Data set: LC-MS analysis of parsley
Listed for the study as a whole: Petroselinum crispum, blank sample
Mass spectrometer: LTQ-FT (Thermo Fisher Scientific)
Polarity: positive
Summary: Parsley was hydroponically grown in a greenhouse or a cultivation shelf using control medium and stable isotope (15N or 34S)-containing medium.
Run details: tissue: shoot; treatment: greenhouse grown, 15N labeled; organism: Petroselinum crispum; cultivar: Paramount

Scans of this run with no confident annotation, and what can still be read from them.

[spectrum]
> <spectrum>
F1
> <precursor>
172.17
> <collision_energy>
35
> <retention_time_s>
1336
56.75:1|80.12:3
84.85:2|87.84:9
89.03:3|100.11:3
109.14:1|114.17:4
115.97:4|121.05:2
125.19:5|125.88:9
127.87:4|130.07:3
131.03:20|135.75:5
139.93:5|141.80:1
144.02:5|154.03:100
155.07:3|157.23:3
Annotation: Tentative composition C10H22NO+. A better scan would help confirm this. The spectrum may be mixed.

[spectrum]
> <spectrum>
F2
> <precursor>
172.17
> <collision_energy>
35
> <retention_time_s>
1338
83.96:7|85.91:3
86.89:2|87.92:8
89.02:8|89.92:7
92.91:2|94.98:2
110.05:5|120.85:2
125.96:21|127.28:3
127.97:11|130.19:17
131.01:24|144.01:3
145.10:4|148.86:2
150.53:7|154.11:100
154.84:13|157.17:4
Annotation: Tentative composition C10H22NO+. A better scan would help confirm this.

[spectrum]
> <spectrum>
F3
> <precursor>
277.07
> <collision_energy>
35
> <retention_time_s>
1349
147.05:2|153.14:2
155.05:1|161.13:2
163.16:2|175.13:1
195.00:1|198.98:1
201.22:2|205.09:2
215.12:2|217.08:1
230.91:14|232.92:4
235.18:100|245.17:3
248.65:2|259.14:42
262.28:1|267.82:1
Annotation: Tentative composition C12H14NaO6+. This spectrum alone may not be enough to confirm it.
